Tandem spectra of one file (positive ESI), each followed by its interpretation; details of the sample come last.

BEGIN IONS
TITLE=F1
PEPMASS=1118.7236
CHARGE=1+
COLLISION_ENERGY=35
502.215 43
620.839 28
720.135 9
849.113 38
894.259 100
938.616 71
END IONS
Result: Ion formula probably C60H96N9O11+. This ion alone may not settle the call. Much of the strong signal is not assigned to this ion. Retention time: 25.0 min.

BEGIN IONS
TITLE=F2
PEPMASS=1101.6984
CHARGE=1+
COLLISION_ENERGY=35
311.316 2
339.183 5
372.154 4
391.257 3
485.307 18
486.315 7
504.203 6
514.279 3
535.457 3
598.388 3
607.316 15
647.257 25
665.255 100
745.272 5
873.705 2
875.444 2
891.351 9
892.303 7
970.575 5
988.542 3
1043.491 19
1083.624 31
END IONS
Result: Tentatively Aureobasidin A, CCC(C)C1NC(=O)C2CCCN2C(=O)C(Cc2ccccc2)N(C)C(=O)C(Cc2ccccc2)NC(=O)C(C(C)C)N(C)C(=O)C(C(C)CC)OC(=O)C(C(C)(C)O)N(C)C(=O)C(CC(C)C)NC(=O)C(C(C)C)N(C)C1=O or a related isomer (C60H92N8O11, [M+H]+). (p = 0.56). Retention time: 25.0 min.
Peaks:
- 665.255 C32H37N6O10+
Chance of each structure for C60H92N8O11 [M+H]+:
- Aureobasidin A, CCC(C)C1NC(=O)C2CCCN2C(=O)C(Cc2ccccc2)N(C)C(=O)C(Cc2ccccc2)NC(=O)C(C(C)C)N(C)C(=O)C(C(C)CC)OC(=O)C(C(C)(C)O)N(C)C(=O)C(CC(C)C)NC(=O)C(C(C)C)N(C)C1=O: 56%
- not listed: 44%

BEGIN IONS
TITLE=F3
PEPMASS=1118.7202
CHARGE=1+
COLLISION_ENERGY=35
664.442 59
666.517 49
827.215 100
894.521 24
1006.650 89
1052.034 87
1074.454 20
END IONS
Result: Ion formula probably C60H96N9O11+. This ion alone may not settle the call. (p = 0.72). Retention time: 25.1 min.
Peaks:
- 894.521 C48H72N5O11+

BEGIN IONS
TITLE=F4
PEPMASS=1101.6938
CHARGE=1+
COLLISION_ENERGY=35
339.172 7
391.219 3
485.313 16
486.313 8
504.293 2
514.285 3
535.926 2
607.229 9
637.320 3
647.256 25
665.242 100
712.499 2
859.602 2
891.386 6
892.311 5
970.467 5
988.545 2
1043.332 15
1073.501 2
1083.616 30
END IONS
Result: Tentatively Aureobasidin A, CCC(C)C1NC(=O)C2CCCN2C(=O)C(Cc2ccccc2)N(C)C(=O)C(Cc2ccccc2)NC(=O)C(C(C)C)N(C)C(=O)C(C(C)CC)OC(=O)C(C(C)(C)O)N(C)C(=O)C(CC(C)C)NC(=O)C(C(C)C)N(C)C1=O or a related isomer (C60H92N8O11, [M+H]+). (p = 0.56). Retention time: 25.1 min.
Peaks:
- 665.242 C33H37N4O11+
Chance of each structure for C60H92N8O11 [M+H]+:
- Aureobasidin A, CCC(C)C1NC(=O)C2CCCN2C(=O)C(Cc2ccccc2)N(C)C(=O)C(Cc2ccccc2)NC(=O)C(C(C)C)N(C)C(=O)C(C(C)CC)OC(=O)C(C(C)(C)O)N(C)C(=O)C(CC(C)C)NC(=O)C(C(C)C)N(C)C1=O: 56%
- not listed: 44%

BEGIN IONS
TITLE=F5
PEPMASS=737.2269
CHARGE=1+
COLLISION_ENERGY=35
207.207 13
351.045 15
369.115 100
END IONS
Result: Ion formula probably C32H42NaO18+. (p = 0.52). Retention time: 25.3 min.

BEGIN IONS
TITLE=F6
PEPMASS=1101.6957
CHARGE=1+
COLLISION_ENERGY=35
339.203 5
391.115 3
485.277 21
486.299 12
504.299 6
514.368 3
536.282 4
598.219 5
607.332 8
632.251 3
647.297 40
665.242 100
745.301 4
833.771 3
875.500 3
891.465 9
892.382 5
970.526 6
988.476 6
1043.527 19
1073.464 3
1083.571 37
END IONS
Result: Tentatively Aureobasidin A, CCC(C)C1NC(=O)C2CCCN2C(=O)C(Cc2ccccc2)N(C)C(=O)C(Cc2ccccc2)NC(=O)C(C(C)C)N(C)C(=O)C(C(C)CC)OC(=O)C(C(C)(C)O)N(C)C(=O)C(CC(C)C)NC(=O)C(C(C)C)N(C)C1=O or a related isomer (C60H92N8O11, [M+H]+). (p = 0.56). Retention time: 25.4 min.
Peaks:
- 665.242 C33H37N4O11+
- 745.301 C39H45N4O11+
- 891.465 C45H63N8O11+
Chance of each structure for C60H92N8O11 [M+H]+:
- Aureobasidin A, CCC(C)C1NC(=O)C2CCCN2C(=O)C(Cc2ccccc2)N(C)C(=O)C(Cc2ccccc2)NC(=O)C(C(C)C)N(C)C(=O)C(C(C)CC)OC(=O)C(C(C)(C)O)N(C)C(=O)C(CC(C)C)NC(=O)C(C(C)C)N(C)C1=O: 56%
- not listed: 44%

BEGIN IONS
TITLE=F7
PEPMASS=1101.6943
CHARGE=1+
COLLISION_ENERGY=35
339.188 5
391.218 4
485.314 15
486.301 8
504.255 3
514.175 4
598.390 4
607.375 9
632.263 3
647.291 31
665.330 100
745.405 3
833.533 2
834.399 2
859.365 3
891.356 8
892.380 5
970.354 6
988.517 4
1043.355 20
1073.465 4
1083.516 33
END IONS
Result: Tentatively Aureobasidin A, CCC(C)C1NC(=O)C2CCCN2C(=O)C(Cc2ccccc2)N(C)C(=O)C(Cc2ccccc2)NC(=O)C(C(C)C)N(C)C(=O)C(C(C)CC)OC(=O)C(C(C)(C)O)N(C)C(=O)C(CC(C)C)NC(=O)C(C(C)C)N(C)C1=O or a related isomer (C60H92N8O11, [M+H]+). (p = 0.56). Retention time: 25.5 min.
Chance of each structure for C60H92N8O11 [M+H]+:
- Aureobasidin A, CCC(C)C1NC(=O)C2CCCN2C(=O)C(Cc2ccccc2)N(C)C(=O)C(Cc2ccccc2)NC(=O)C(C(C)C)N(C)C(=O)C(C(C)CC)OC(=O)C(C(C)(C)O)N(C)C(=O)C(CC(C)C)NC(=O)C(C(C)C)N(C)C1=O: 56%
- not listed: 44%

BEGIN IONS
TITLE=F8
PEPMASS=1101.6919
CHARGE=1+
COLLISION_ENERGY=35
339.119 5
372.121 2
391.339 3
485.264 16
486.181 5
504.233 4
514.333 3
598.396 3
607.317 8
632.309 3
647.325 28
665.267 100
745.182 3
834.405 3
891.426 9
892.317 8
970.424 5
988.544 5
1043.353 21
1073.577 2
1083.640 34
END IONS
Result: Tentatively Aureobasidin A, CCC(C)C1NC(=O)C2CCCN2C(=O)C(Cc2ccccc2)N(C)C(=O)C(Cc2ccccc2)NC(=O)C(C(C)C)N(C)C(=O)C(C(C)CC)OC(=O)C(C(C)(C)O)N(C)C(=O)C(CC(C)C)NC(=O)C(C(C)C)N(C)C1=O or a related isomer (C60H92N8O11, [M+H]+). A better scan would help confirm this. (p = 0.52). Retention time: 25.6 min.
Chance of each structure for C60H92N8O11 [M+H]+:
- Aureobasidin A, CCC(C)C1NC(=O)C2CCCN2C(=O)C(Cc2ccccc2)N(C)C(=O)C(Cc2ccccc2)NC(=O)C(C(C)C)N(C)C(=O)C(C(C)CC)OC(=O)C(C(C)(C)O)N(C)C(=O)C(CC(C)C)NC(=O)C(C(C)C)N(C)C1=O: 52%
- CCC(C)C1OC(=O)C(C(C)(C)O)N(C)C(=O)C(CC(C)C)NC(=O)C(C(C)C)N(C)C(=O)C(CC(C)C)NC(=O)C2CCCN2C(=O)C(Cc2ccccc2)N(C)C(=O)C(Cc2ccccc2)NC(=O)C(C(C)C)N(C)C1=O: 3%
- not listed: 45%

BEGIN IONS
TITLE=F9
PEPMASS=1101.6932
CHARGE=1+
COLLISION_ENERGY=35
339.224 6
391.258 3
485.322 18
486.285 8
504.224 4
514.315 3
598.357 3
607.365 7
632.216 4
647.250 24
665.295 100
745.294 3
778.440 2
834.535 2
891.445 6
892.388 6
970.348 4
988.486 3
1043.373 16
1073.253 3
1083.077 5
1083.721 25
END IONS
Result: Tentatively Aureobasidin A, CCC(C)C1NC(=O)C2CCCN2C(=O)C(Cc2ccccc2)N(C)C(=O)C(Cc2ccccc2)NC(=O)C(C(C)C)N(C)C(=O)C(C(C)CC)OC(=O)C(C(C)(C)O)N(C)C(=O)C(CC(C)C)NC(=O)C(C(C)C)N(C)C1=O or a related isomer (C60H92N8O11, [M+H]+). (p = 0.56). Retention time: 25.6 min.
Chance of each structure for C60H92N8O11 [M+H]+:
- Aureobasidin A, CCC(C)C1NC(=O)C2CCCN2C(=O)C(Cc2ccccc2)N(C)C(=O)C(Cc2ccccc2)NC(=O)C(C(C)C)N(C)C(=O)C(C(C)CC)OC(=O)C(C(C)(C)O)N(C)C(=O)C(CC(C)C)NC(=O)C(C(C)C)N(C)C1=O: 56%
- not listed: 44%

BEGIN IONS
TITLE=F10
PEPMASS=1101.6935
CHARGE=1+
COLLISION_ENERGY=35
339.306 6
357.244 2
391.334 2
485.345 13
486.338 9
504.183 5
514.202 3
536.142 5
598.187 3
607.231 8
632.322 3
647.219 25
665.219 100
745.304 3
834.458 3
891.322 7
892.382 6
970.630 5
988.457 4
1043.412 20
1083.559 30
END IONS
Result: Tentatively Aureobasidin A, CCC(C)C1NC(=O)C2CCCN2C(=O)C(Cc2ccccc2)N(C)C(=O)C(Cc2ccccc2)NC(=O)C(C(C)C)N(C)C(=O)C(C(C)CC)OC(=O)C(C(C)(C)O)N(C)C(=O)C(CC(C)C)NC(=O)C(C(C)C)N(C)C1=O or a related isomer (C60H92N8O11, [M+H]+). (p = 0.52). Retention time: 25.6 min.
Peaks:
- 339.306 C25H39+
- 665.219 C31H33N6O11+
Chance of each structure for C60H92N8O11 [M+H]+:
- Aureobasidin A, CCC(C)C1NC(=O)C2CCCN2C(=O)C(Cc2ccccc2)N(C)C(=O)C(Cc2ccccc2)NC(=O)C(C(C)C)N(C)C(=O)C(C(C)CC)OC(=O)C(C(C)(C)O)N(C)C(=O)C(CC(C)C)NC(=O)C(C(C)C)N(C)C1=O: 39%
- not listed: 61%

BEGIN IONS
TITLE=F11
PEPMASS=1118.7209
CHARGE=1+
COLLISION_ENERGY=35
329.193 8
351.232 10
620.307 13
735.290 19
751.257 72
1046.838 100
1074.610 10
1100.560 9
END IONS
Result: Ion formula probably C60H96N9O11+. This ion alone may not settle the call. Much of the strong signal is not assigned to this ion. Retention time: 25.7 min.

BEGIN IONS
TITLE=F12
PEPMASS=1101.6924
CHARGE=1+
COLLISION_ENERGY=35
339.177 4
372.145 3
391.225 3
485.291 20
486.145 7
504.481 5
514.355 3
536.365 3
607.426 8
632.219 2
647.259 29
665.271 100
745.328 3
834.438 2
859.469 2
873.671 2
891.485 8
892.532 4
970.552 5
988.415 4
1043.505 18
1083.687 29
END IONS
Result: Tentatively Aureobasidin A, CCC(C)C1NC(=O)C2CCCN2C(=O)C(Cc2ccccc2)N(C)C(=O)C(Cc2ccccc2)NC(=O)C(C(C)C)N(C)C(=O)C(C(C)CC)OC(=O)C(C(C)(C)O)N(C)C(=O)C(CC(C)C)NC(=O)C(C(C)C)N(C)C1=O or a related isomer (C60H92N8O11, [M+H]+). A better scan would help confirm this. (p = 0.52). Retention time: 25.7 min.
Peaks:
- 891.485 C47H67N6O11+
- 970.552 C54H76N5O11+
- 1083.687 C60H91N8O10+ (loss of H2O)
Chance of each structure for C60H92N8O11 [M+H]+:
- Aureobasidin A, CCC(C)C1NC(=O)C2CCCN2C(=O)C(Cc2ccccc2)N(C)C(=O)C(Cc2ccccc2)NC(=O)C(C(C)C)N(C)C(=O)C(C(C)CC)OC(=O)C(C(C)(C)O)N(C)C(=O)C(CC(C)C)NC(=O)C(C(C)C)N(C)C1=O: 52%
- CCC(C)C1OC(=O)C(C(C)(C)O)N(C)C(=O)C(CC(C)C)NC(=O)C(C(C)C)N(C)C(=O)C(CC(C)C)NC(=O)C2CCCN2C(=O)C(Cc2ccccc2)N(C)C(=O)C(Cc2ccccc2)NC(=O)C(C(C)C)N(C)C1=O: 3%
- not listed: 45%

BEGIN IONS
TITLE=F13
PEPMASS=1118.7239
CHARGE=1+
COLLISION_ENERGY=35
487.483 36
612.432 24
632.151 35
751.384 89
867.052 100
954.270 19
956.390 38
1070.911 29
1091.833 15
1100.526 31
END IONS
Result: Ion formula probably C60H96N9O11+. This ion alone may not settle the call. Much of the strong signal is not assigned to this ion. Retention time: 25.7 min.

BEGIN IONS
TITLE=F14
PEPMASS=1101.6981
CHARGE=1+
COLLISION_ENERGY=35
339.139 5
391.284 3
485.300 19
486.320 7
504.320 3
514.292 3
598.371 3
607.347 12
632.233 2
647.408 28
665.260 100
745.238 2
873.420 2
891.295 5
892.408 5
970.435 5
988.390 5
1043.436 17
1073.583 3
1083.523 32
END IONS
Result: Tentatively Aureobasidin A, CCC(C)C1NC(=O)C2CCCN2C(=O)C(Cc2ccccc2)N(C)C(=O)C(Cc2ccccc2)NC(=O)C(C(C)C)N(C)C(=O)C(C(C)CC)OC(=O)C(C(C)(C)O)N(C)C(=O)C(CC(C)C)NC(=O)C(C(C)C)N(C)C1=O or a related isomer (C60H92N8O11, [M+H]+). A better scan would help confirm this. (p = 0.52). Retention time: 25.7 min.
Peaks:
- 665.260 C32H37N6O10+
Chance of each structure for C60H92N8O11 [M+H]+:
- Aureobasidin A, CCC(C)C1NC(=O)C2CCCN2C(=O)C(Cc2ccccc2)N(C)C(=O)C(Cc2ccccc2)NC(=O)C(C(C)C)N(C)C(=O)C(C(C)CC)OC(=O)C(C(C)(C)O)N(C)C(=O)C(CC(C)C)NC(=O)C(C(C)C)N(C)C1=O: 52%
- CCC(C)C1OC(=O)C(C(C)(C)O)N(C)C(=O)C(CC(C)C)NC(=O)C(C(C)C)N(C)C(=O)C(CC(C)C)NC(=O)C2CCCN2C(=O)C(Cc2ccccc2)N(C)C(=O)C(Cc2ccccc2)NC(=O)C(C(C)C)N(C)C1=O: 3%
- not listed: 45%

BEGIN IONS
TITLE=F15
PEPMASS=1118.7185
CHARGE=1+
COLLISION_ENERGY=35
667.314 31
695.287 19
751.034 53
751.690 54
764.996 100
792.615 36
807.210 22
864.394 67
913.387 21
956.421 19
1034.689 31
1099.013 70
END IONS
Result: Ion formula probably C60H96N9O11+. This ion alone may not settle the call. Much of the strong signal is not assigned to this ion. Retention time: 25.7 min.

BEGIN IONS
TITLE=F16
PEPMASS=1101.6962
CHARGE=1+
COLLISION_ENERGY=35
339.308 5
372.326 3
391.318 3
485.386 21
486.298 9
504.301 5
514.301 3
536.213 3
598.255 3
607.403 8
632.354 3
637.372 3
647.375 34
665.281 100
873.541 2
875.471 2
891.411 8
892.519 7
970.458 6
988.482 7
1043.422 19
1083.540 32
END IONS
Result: Tentatively Aureobasidin A, CCC(C)C1NC(=O)C2CCCN2C(=O)C(Cc2ccccc2)N(C)C(=O)C(Cc2ccccc2)NC(=O)C(C(C)C)N(C)C(=O)C(C(C)CC)OC(=O)C(C(C)(C)O)N(C)C(=O)C(CC(C)C)NC(=O)C(C(C)C)N(C)C1=O or a related isomer (C60H92N8O11, [M+H]+). (p = 0.56). Retention time: 25.7 min.
Peaks:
- 665.281 C34H41N4O10+
- 892.519 C47H70N7O10+
Chance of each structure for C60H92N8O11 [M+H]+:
- Aureobasidin A, CCC(C)C1NC(=O)C2CCCN2C(=O)C(Cc2ccccc2)N(C)C(=O)C(Cc2ccccc2)NC(=O)C(C(C)C)N(C)C(=O)C(C(C)CC)OC(=O)C(C(C)(C)O)N(C)C(=O)C(CC(C)C)NC(=O)C(C(C)C)N(C)C1=O: 56%
- CCC(C)C1OC(=O)C(C(C)(C)O)N(C)C(=O)C(CC(C)C)NC(=O)C(C(C)C)N(C)C(=O)C(CC(C)C)NC(=O)C2CCCN2C(=O)C(Cc2ccccc2)N(C)C(=O)C(Cc2ccccc2)NC(=O)C(C(C)C)N(C)C1=O: 4%
- not listed: 40%

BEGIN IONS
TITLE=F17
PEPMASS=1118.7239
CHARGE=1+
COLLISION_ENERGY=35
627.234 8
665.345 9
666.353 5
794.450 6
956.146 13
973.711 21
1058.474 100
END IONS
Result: Ion formula probably C60H96N9O11+. This ion alone may not settle the call. Much of the strong signal is not assigned to this ion. Retention time: 25.8 min.

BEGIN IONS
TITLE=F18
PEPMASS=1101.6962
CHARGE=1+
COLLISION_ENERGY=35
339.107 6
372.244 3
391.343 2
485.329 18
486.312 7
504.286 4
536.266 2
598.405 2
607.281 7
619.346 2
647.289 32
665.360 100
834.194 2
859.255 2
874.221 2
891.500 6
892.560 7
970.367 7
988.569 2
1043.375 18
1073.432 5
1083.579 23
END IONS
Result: Tentatively Aureobasidin A, CCC(C)C1NC(=O)C2CCCN2C(=O)C(Cc2ccccc2)N(C)C(=O)C(Cc2ccccc2)NC(=O)C(C(C)C)N(C)C(=O)C(C(C)CC)OC(=O)C(C(C)(C)O)N(C)C(=O)C(CC(C)C)NC(=O)C(C(C)C)N(C)C1=O or a related isomer (C60H92N8O11, [M+H]+). A better scan would help confirm this. (p = 0.52). Retention time: 25.8 min.
Peaks:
- 891.500 C46H67N8O10+
Chance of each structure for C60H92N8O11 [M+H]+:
- Aureobasidin A, CCC(C)C1NC(=O)C2CCCN2C(=O)C(Cc2ccccc2)N(C)C(=O)C(Cc2ccccc2)NC(=O)C(C(C)C)N(C)C(=O)C(C(C)CC)OC(=O)C(C(C)(C)O)N(C)C(=O)C(CC(C)C)NC(=O)C(C(C)C)N(C)C1=O: 52%
- CCC(C)C1OC(=O)C(C(C)(C)O)N(C)C(=O)C(CC(C)C)NC(=O)C(C(C)C)N(C)C(=O)C(CC(C)C)NC(=O)C2CCCN2C(=O)C(Cc2ccccc2)N(C)C(=O)C(Cc2ccccc2)NC(=O)C(C(C)C)N(C)C1=O: 3%
- not listed: 45%

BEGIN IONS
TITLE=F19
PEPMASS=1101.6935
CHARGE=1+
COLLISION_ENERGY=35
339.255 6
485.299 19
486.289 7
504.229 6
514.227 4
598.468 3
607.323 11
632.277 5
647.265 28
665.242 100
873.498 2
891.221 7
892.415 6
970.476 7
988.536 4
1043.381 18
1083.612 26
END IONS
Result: Tentatively Aureobasidin A, CCC(C)C1NC(=O)C2CCCN2C(=O)C(Cc2ccccc2)N(C)C(=O)C(Cc2ccccc2)NC(=O)C(C(C)C)N(C)C(=O)C(C(C)CC)OC(=O)C(C(C)(C)O)N(C)C(=O)C(CC(C)C)NC(=O)C(C(C)C)N(C)C1=O or a related isomer (C60H92N8O11, [M+H]+). A better scan would help confirm this. (p = 0.52). Retention time: 25.8 min.
Peaks:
- 665.242 C33H37N4O11+
Chance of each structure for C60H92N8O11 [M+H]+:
- Aureobasidin A, CCC(C)C1NC(=O)C2CCCN2C(=O)C(Cc2ccccc2)N(C)C(=O)C(Cc2ccccc2)NC(=O)C(C(C)C)N(C)C(=O)C(C(C)CC)OC(=O)C(C(C)(C)O)N(C)C(=O)C(CC(C)C)NC(=O)C(C(C)C)N(C)C1=O: 52%
- CCC(C)C1OC(=O)C(C(C)(C)O)N(C)C(=O)C(CC(C)C)NC(=O)C(C(C)C)N(C)C(=O)C(CC(C)C)NC(=O)C2CCCN2C(=O)C(Cc2ccccc2)N(C)C(=O)C(Cc2ccccc2)NC(=O)C(C(C)C)N(C)C1=O: 3%
- not listed: 45%

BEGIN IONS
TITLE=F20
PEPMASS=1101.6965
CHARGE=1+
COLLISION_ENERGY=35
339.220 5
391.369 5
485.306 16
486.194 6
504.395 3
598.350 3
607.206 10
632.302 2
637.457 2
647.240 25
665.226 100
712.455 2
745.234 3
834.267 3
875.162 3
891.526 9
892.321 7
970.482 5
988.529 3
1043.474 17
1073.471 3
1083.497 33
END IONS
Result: Tentatively Aureobasidin A, CCC(C)C1NC(=O)C2CCCN2C(=O)C(Cc2ccccc2)N(C)C(=O)C(Cc2ccccc2)NC(=O)C(C(C)C)N(C)C(=O)C(C(C)CC)OC(=O)C(C(C)(C)O)N(C)C(=O)C(CC(C)C)NC(=O)C(C(C)C)N(C)C1=O or a related isomer (C60H92N8O11, [M+H]+). A better scan would help confirm this. (p = 0.52). Retention time: 25.9 min.
Peaks:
- 339.220 C20H27N4O+
- 391.369 C25H47N2O+
Chance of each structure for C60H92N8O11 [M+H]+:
- Aureobasidin A, CCC(C)C1NC(=O)C2CCCN2C(=O)C(Cc2ccccc2)N(C)C(=O)C(Cc2ccccc2)NC(=O)C(C(C)C)N(C)C(=O)C(C(C)CC)OC(=O)C(C(C)(C)O)N(C)C(=O)C(CC(C)C)NC(=O)C(C(C)C)N(C)C1=O: 52%
- CCC(C)C1OC(=O)C(C(C)(C)O)N(C)C(=O)C(CC(C)C)NC(=O)C(C(C)C)N(C)C(=O)C(CC(C)C)NC(=O)C2CCCN2C(=O)C(Cc2ccccc2)N(C)C(=O)C(Cc2ccccc2)NC(=O)C(C(C)C)N(C)C1=O: 3%
- not listed: 45%

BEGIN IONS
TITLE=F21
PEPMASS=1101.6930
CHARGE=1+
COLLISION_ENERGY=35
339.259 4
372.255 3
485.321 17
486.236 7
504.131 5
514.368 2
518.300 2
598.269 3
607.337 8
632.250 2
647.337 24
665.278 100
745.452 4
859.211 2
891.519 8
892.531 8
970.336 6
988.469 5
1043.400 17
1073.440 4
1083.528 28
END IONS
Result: Tentatively Aureobasidin A, CCC(C)C1NC(=O)C2CCCN2C(=O)C(Cc2ccccc2)N(C)C(=O)C(Cc2ccccc2)NC(=O)C(C(C)C)N(C)C(=O)C(C(C)CC)OC(=O)C(C(C)(C)O)N(C)C(=O)C(CC(C)C)NC(=O)C(C(C)C)N(C)C1=O or a related isomer (C60H92N8O11, [M+H]+). A better scan would help confirm this. (p = 0.52). Retention time: 25.9 min.
Peaks:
- 665.278 C34H41N4O10+
Chance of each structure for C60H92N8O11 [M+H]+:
- Aureobasidin A, CCC(C)C1NC(=O)C2CCCN2C(=O)C(Cc2ccccc2)N(C)C(=O)C(Cc2ccccc2)NC(=O)C(C(C)C)N(C)C(=O)C(C(C)CC)OC(=O)C(C(C)(C)O)N(C)C(=O)C(CC(C)C)NC(=O)C(C(C)C)N(C)C1=O: 52%
- CCC(C)C1OC(=O)C(C(C)(C)O)N(C)C(=O)C(CC(C)C)NC(=O)C(C(C)C)N(C)C(=O)C(CC(C)C)NC(=O)C2CCCN2C(=O)C(Cc2ccccc2)N(C)C(=O)C(Cc2ccccc2)NC(=O)C(C(C)C)N(C)C1=O: 7%
- CCC(C)C1NC(=O)C2CCCN2C(=O)C(Cc2ccccc2)N(C)C(=O)C(Cc2ccccc2)NC(=O)C(C(C)C)N(C)C(=O)C(C(C)CC)OC(=O)C(C(O)CC)N(C)C(=O)C(CC(C)C)NC(=O)C(C(C)C)N(C)C1=O: 3%
- not listed: 38%

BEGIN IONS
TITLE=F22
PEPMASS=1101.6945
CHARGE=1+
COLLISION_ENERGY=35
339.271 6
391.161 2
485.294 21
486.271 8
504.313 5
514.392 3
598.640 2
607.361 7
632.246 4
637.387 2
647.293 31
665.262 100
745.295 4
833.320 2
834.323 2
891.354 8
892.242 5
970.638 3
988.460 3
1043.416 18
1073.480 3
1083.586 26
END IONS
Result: Tentatively Aureobasidin A, CCC(C)C1NC(=O)C2CCCN2C(=O)C(Cc2ccccc2)N(C)C(=O)C(Cc2ccccc2)NC(=O)C(C(C)C)N(C)C(=O)C(C(C)CC)OC(=O)C(C(C)(C)O)N(C)C(=O)C(CC(C)C)NC(=O)C(C(C)C)N(C)C1=O or a related isomer (C60H92N8O11, [M+H]+). Class: Peptidomimetics. A better scan would help confirm this. (p = 0.52). Retention time: 26.0 min.
Chance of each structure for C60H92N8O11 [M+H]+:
- Aureobasidin A, CCC(C)C1NC(=O)C2CCCN2C(=O)C(Cc2ccccc2)N(C)C(=O)C(Cc2ccccc2)NC(=O)C(C(C)C)N(C)C(=O)C(C(C)CC)OC(=O)C(C(C)(C)O)N(C)C(=O)C(CC(C)C)NC(=O)C(C(C)C)N(C)C1=O: 52%
- CCC(C)C1OC(=O)C(C(C)(C)O)N(C)C(=O)C(CC(C)C)NC(=O)C(C(C)C)N(C)C(=O)C(CC(C)C)NC(=O)C2CCCN2C(=O)C(Cc2ccccc2)N(C)C(=O)C(Cc2ccccc2)NC(=O)C(C(C)C)N(C)C1=O: 9%
- CCC(C)C1NC(=O)C2CCCN2C(=O)C(Cc2ccccc2)N(C)C(=O)C(Cc2ccccc2)NC(=O)C(C(C)C)N(C)C(=O)C(C(C)CC)OC(=O)C(C(O)CC)N(C)C(=O)C(CC(C)C)NC(=O)C(C(C)C)N(C)C1=O: 5%
- CCC(C)C1N=C(O)C2CCCN2C(=O)C(C(O)c2ccccc2)N(C)C(=O)C(Cc2ccccc2)N=C(O)C(C(C)C)N(C)C(=O)C(C(C)CC)OC(=O)C(C(C)C)N(C)C(=O)C(CC(C)C)N=C(O)C(C(C)C)N(C)C1=O: 3%
- CCC(C)C1NC(=O)C2CCCN2C(=O)C(Cc2ccccc2)N(C)C(=O)C(Cc2ccccc2)NC(=O)C(C(C)C)N(C)C(=O)C(C(C)CC)OC(=O)C(C(C)(C)O)N(C)C(=O)C(C(C)CC)NC(=O)C(C(C)C)N(C)C1=O: 3%
- not listed: 28%

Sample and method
Species named by the depositors: Brassica oleracea var. capitata
Mass spectrometer: LTQ-FT (Thermo Fisher Scientific)
Sample: cultivar: T-767; tissue: leaf; organism: Brassica oleracea var. capitata
Dataset: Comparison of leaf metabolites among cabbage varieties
